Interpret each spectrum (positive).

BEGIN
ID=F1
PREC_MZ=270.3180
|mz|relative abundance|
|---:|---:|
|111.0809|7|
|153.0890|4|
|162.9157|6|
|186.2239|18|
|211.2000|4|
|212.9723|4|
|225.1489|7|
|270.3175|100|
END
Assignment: The ion is C18H40N+. This scan alone may not settle the call. tR 4.1 min.

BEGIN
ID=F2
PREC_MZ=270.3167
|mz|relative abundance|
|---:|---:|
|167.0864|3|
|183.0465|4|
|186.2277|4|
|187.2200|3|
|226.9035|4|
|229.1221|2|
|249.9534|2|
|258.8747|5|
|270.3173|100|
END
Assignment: Tentative composition C18H40N+. This scan alone may not settle the call. tR 4.1 min.

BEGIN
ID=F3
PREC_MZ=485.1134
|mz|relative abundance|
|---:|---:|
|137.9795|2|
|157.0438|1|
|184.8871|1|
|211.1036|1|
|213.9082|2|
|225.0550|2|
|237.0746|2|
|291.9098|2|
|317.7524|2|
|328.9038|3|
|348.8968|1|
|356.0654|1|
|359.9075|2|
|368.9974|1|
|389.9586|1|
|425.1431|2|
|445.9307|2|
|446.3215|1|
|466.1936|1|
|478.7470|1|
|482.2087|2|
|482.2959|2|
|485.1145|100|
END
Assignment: Tentative composition C23H21F3N2NaO3S+. Another ion of the same compound would help confirm this. tR 5.1 min.

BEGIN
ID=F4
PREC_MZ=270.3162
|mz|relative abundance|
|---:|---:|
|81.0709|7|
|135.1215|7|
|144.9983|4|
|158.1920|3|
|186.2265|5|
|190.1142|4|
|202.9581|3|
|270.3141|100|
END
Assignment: Tentative composition C18H40N+. This scan alone may not settle the call. tR 4.1 min.

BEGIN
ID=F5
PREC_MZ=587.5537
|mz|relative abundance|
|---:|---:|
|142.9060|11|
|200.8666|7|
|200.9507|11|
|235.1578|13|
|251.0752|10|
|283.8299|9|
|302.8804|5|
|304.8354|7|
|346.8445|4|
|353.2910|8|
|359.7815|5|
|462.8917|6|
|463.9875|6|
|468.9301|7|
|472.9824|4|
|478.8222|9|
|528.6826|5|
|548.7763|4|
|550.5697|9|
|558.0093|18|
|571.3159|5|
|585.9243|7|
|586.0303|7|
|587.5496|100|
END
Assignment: Tentative composition C36H72N2NaO2+. Another ion of the same compound would help confirm this. tR 5.1 min.

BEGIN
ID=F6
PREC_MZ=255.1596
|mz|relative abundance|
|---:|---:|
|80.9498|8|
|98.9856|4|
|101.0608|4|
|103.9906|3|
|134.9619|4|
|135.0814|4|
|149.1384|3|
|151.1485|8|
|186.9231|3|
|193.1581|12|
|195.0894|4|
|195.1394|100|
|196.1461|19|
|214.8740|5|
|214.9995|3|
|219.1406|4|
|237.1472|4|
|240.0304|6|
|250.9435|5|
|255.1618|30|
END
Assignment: The ion is C14H23O4+. This scan alone may not settle the call. tR 3.7 min.

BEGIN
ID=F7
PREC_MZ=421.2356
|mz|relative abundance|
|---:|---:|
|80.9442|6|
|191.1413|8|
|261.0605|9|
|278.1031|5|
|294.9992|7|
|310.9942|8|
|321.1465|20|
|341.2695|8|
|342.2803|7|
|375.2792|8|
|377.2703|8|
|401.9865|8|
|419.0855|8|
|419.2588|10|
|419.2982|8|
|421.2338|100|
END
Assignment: Tentative composition C18H39NaO7P+. This scan alone may not settle the call. tR 4.6 min.

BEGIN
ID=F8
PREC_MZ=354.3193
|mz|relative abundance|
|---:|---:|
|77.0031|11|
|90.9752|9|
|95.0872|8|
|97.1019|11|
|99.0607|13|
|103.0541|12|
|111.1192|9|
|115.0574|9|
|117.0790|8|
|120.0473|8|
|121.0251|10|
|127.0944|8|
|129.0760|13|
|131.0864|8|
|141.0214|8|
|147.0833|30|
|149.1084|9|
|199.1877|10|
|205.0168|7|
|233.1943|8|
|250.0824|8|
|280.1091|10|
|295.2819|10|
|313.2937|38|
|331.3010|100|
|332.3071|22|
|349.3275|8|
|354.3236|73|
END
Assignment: Low-mass fragments fit 103.0541 C8H7+, 97.1019 C7H13+. tR 4.9 min.

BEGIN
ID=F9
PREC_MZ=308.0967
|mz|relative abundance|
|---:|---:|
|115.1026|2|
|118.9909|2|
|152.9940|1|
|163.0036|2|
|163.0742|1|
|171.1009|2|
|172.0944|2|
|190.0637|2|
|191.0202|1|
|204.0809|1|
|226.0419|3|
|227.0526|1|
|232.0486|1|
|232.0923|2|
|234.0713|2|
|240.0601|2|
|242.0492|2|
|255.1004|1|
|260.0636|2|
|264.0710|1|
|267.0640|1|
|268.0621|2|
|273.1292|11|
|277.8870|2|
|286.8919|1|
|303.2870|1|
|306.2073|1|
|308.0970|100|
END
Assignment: Tentative composition C18H15ClN3+. This scan alone may not settle the call. tR 3.1 min.

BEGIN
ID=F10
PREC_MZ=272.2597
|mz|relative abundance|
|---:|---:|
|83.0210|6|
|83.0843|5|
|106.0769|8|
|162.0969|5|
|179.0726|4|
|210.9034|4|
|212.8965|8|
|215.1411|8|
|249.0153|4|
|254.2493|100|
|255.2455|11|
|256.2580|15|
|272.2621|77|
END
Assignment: Ranked ion formulas (unconfirmed): C16H34NO2+ 0.75. The first would be C16H33NO2 as [M+H]+. Under C16H34NO2+: peaks explained: 254.2493 C16H32NO+, 83.0843 C6H11+. Precursor loses H2O to 254.2493. tR 3.8 min.

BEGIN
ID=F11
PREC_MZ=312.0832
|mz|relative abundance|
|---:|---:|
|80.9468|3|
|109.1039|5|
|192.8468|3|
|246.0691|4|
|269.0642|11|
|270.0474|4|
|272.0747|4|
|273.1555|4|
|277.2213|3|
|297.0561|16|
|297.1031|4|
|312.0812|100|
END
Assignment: Ranked ion formulas (unconfirmed): C12H14N3O7+ 0.34; C13H18N3O2S2+ 0.14. tR 4.1 min.

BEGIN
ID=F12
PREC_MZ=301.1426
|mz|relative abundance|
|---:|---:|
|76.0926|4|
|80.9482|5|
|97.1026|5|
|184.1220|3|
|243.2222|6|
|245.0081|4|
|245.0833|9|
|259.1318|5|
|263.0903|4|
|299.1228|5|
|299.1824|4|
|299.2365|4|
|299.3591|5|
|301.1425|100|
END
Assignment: Tentative composition C16H22NaO4+. This scan alone may not settle the call. tR 4.7 min.

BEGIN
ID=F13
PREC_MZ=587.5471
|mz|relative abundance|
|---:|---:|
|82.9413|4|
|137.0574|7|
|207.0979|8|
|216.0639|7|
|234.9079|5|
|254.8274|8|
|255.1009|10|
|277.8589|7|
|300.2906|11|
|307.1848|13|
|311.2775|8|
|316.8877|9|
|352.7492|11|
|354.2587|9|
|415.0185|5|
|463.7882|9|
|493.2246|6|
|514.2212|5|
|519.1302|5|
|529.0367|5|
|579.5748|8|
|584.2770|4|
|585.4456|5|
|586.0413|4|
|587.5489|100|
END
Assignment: Tentative composition C36H72N2NaO2+. Another ion of the same compound would help confirm this. tR 5.1 min.

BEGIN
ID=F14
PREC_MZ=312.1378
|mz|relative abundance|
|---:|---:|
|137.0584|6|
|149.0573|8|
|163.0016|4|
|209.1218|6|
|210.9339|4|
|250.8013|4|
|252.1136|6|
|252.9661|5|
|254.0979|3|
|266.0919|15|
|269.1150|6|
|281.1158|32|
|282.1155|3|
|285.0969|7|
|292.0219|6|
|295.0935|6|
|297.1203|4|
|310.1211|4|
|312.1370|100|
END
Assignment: Ranked ion formulas (unconfirmed): C14H22N3O3S+ 0.08. Precursor loses C2H4O2 to 252.1136. tR 3.2 min.

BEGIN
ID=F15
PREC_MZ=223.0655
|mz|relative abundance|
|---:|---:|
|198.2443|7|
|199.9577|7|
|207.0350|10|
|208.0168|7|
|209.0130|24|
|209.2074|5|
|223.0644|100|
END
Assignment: Reads as siloxane background ion. This scan alone may not settle the call. Confidence 0.92. tR 3.6 min.

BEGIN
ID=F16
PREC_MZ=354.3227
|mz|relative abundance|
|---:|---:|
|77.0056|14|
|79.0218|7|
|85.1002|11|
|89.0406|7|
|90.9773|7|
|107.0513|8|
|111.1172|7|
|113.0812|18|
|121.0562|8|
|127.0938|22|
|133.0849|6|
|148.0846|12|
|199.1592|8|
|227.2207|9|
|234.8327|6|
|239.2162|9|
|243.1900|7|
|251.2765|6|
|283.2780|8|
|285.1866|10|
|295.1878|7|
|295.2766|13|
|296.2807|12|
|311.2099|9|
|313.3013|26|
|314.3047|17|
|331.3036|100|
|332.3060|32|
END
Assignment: Low-mass fragments fit 111.1172 C8H15+, 85.1002 C6H13+. tR 4.8 min.

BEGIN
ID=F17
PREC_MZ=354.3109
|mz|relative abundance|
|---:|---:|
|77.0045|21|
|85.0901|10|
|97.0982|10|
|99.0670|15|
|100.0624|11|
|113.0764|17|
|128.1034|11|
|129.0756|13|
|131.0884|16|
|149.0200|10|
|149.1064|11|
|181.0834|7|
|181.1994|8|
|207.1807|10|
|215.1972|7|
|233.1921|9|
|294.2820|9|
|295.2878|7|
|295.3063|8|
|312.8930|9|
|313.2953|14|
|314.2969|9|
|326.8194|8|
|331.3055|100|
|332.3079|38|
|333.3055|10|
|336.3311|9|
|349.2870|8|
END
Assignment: Tentative composition C23H41NNa+. Another ion of the same compound would help confirm this. Much of the strong signal is not assigned to this ion. tR 5.0 min.

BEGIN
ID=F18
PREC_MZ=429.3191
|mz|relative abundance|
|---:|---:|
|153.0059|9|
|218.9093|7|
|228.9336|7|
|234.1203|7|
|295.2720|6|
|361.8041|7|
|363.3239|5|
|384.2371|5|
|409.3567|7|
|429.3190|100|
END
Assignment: Tentative composition C24H45O6+. This scan alone may not settle the call. tR 4.9 min.

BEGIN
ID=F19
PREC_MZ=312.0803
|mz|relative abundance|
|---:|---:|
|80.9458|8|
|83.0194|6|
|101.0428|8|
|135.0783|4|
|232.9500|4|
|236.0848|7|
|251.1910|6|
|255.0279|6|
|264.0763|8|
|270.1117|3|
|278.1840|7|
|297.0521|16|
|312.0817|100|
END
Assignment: Ranked ion formulas (unconfirmed): C16H14N3O2S+ 0.26. Precursor loses CH4S to 264.0763. tR 4.0 min.

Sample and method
Organism or sample type: Homo sapiens
Instrument: maXis
Study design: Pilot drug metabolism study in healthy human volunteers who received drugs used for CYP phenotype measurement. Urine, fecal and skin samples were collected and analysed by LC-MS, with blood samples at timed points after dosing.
Sample: run type: standard
Project: DrugMetabolism
Repository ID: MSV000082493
